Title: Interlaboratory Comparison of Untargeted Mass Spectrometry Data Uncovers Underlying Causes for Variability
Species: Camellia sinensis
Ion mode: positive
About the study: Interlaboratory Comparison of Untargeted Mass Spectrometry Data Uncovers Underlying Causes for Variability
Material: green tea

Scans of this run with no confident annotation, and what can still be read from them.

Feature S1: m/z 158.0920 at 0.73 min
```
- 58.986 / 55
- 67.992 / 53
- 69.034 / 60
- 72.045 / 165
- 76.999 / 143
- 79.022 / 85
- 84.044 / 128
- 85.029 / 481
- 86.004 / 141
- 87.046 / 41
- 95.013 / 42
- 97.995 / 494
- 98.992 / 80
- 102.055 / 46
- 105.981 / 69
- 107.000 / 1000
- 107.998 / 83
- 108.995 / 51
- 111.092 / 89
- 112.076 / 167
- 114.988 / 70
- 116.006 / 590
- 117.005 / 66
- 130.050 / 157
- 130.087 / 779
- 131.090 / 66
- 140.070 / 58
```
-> Tentative composition C6H12N3O2+. This spectrum alone may not be enough to confirm it.

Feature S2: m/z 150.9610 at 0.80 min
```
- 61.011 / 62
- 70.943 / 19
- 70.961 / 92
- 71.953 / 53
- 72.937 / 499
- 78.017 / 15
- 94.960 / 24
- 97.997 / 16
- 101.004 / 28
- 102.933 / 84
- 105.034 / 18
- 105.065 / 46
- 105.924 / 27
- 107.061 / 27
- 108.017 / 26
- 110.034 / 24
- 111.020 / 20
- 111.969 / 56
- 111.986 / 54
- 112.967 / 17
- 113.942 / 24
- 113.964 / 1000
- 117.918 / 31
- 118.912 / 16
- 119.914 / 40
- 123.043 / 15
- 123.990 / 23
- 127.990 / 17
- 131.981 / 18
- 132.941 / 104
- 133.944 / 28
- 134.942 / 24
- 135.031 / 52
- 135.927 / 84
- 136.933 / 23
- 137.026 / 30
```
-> Likely inorganic or metal-containing ion.

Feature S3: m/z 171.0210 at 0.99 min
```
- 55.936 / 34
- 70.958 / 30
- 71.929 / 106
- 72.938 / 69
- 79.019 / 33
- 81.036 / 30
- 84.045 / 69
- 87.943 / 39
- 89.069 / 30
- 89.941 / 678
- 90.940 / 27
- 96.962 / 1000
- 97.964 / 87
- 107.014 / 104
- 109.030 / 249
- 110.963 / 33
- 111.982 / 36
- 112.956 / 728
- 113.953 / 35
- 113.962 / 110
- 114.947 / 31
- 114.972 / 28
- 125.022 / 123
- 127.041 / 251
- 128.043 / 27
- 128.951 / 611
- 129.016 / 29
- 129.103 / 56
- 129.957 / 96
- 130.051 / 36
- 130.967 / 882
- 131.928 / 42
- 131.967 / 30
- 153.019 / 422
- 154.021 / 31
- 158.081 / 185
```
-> Likely inorganic or metal-containing ion.

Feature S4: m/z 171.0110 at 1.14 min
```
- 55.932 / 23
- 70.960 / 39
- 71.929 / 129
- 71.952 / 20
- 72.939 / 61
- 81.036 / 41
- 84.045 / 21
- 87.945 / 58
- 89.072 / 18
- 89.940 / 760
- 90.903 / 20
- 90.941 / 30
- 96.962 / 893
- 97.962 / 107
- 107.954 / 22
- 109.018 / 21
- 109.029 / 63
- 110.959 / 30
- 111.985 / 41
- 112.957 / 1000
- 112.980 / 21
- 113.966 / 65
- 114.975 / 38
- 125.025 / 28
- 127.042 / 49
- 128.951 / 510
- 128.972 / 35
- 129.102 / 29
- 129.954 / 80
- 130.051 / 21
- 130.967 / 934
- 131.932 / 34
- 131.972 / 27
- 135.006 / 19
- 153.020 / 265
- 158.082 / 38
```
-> Likely inorganic or metal-containing ion.

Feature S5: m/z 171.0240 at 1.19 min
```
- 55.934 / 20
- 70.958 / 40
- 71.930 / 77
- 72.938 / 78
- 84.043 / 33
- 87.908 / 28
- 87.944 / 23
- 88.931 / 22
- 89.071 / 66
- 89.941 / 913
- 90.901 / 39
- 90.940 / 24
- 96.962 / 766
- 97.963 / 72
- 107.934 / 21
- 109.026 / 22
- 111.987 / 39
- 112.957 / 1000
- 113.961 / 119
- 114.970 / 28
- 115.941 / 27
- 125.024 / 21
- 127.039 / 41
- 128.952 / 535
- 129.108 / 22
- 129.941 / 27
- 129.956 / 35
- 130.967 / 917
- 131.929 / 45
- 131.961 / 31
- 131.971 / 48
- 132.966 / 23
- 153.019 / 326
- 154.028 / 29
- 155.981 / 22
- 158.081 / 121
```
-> Likely inorganic or metal-containing ion.

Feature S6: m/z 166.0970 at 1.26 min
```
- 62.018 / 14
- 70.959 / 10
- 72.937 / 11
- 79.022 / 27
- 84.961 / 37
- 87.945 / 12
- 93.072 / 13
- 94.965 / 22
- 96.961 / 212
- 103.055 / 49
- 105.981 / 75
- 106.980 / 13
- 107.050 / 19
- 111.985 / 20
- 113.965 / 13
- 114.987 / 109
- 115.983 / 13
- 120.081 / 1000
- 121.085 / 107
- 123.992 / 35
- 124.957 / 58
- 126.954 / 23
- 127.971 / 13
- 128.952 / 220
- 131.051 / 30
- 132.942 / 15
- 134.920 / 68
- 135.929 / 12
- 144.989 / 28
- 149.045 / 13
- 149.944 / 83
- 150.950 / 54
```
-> Tentative composition C8H12N3O+. A better scan would help confirm this.

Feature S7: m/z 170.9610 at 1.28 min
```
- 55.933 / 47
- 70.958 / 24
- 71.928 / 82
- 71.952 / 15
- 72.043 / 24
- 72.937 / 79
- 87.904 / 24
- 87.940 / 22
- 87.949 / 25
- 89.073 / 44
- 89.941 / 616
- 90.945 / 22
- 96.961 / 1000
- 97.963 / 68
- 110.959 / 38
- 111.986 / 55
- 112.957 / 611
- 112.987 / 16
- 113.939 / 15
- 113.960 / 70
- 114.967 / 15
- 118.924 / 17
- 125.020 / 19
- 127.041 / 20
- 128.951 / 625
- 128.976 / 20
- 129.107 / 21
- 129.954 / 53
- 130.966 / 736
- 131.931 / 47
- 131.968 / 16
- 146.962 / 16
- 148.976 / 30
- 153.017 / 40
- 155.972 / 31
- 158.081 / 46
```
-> Likely inorganic or metal-containing ion.

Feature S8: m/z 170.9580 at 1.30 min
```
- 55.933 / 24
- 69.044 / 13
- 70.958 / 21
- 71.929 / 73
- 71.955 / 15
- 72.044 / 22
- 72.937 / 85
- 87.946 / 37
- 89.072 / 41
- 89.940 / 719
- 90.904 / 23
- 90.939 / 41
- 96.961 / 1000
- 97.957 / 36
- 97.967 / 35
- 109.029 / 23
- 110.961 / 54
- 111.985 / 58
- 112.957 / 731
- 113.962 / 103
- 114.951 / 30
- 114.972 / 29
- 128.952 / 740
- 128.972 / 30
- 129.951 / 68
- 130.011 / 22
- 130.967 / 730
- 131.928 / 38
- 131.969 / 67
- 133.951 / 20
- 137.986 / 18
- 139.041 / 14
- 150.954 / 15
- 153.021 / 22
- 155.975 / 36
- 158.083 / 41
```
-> Likely inorganic or metal-containing ion.

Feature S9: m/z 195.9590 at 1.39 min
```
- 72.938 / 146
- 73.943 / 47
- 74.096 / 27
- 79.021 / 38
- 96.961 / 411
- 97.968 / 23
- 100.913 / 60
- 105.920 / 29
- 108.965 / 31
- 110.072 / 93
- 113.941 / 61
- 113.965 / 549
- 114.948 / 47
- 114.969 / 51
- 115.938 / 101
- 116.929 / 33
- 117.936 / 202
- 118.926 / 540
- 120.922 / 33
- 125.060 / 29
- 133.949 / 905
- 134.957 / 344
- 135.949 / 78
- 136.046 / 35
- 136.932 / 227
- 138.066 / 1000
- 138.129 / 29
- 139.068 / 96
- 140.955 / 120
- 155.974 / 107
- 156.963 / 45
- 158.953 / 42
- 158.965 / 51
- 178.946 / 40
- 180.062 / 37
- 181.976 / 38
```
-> Likely inorganic or metal-containing ion.

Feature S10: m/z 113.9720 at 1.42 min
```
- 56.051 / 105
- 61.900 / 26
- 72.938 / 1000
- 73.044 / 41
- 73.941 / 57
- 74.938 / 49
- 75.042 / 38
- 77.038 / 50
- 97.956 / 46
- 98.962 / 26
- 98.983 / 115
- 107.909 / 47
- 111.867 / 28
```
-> Likely inorganic or metal-containing ion.

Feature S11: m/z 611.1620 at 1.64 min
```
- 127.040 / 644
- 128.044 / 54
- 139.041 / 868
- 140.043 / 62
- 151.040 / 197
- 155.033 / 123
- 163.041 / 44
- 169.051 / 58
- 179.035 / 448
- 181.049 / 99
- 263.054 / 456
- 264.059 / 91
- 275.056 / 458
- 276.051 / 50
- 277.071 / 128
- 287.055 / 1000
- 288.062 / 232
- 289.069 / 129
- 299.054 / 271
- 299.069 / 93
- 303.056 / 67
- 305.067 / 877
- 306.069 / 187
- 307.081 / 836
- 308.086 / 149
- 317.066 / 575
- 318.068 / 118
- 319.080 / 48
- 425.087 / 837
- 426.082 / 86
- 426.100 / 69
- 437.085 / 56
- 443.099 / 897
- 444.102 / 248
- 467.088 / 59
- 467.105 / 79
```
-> Neutral losses: C12H20O10 to 287.055. Tentative composition C27H31O16+. A better scan would help confirm this.

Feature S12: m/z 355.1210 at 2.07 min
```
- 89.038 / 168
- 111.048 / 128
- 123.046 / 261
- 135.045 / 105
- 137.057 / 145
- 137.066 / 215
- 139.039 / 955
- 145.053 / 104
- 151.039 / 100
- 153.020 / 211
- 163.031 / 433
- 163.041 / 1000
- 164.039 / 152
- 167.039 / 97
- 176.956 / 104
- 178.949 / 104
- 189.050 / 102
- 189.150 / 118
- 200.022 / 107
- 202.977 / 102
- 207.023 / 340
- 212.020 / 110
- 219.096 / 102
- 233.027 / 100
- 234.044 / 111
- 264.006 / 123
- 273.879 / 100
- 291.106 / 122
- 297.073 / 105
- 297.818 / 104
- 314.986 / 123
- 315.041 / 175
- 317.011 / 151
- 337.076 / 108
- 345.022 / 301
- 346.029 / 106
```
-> Neutral losses: CH2O2 + H2O to 291.106. Tentative composition C20H19O6+. Some main peaks are unassigned, so the spectrum may be mixed.

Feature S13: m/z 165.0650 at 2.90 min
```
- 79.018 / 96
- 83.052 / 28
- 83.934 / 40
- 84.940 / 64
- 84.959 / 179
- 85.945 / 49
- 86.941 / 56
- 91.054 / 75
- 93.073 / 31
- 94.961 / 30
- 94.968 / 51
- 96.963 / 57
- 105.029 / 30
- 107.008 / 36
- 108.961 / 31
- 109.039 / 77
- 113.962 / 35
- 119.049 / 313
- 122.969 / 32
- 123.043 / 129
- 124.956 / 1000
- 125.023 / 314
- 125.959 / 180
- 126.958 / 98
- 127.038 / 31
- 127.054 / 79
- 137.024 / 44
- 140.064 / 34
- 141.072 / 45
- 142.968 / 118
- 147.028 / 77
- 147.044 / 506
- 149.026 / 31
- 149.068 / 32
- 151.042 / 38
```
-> Likely inorganic or metal-containing ion. A better scan would help confirm this.

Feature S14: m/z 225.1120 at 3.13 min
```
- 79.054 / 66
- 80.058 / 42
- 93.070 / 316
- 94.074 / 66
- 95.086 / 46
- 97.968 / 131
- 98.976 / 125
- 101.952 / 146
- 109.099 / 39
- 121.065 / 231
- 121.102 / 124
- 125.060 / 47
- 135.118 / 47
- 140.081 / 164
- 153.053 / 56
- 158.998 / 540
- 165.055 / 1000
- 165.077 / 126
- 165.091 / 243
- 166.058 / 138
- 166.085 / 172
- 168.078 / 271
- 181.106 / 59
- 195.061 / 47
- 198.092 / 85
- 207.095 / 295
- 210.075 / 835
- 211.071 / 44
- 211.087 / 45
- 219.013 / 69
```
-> Neutral losses: C2H4O2 to 165.091, C5H8O4 to 93.070. Ion C12H17O4+, likely [M+H]+ of C12H16O4; structure open.

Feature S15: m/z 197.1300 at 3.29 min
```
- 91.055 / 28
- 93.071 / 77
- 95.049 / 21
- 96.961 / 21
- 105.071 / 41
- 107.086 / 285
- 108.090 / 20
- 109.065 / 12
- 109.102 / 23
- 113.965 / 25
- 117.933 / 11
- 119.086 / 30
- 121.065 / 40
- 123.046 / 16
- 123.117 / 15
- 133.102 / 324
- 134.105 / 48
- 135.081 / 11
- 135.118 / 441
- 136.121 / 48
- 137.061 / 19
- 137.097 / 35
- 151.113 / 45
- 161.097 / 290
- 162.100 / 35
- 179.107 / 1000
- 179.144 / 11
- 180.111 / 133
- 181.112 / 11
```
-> Peaks explained: 107.086 C8H11+, 105.071 C8H9+, 93.071 C7H9+. Tentative composition C10H17N2O2+.

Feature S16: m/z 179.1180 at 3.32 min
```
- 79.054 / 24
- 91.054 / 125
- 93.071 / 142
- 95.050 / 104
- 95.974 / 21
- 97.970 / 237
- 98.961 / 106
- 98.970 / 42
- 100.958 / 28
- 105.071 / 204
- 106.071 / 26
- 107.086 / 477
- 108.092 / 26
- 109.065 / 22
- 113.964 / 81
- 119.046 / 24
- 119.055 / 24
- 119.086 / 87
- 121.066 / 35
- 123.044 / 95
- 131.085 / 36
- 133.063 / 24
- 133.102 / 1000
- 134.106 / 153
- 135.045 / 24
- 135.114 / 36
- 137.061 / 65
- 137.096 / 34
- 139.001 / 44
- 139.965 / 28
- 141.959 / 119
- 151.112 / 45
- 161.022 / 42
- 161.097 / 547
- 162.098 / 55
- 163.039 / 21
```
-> Ion formula C10H15N2O+; adduct and structure open.
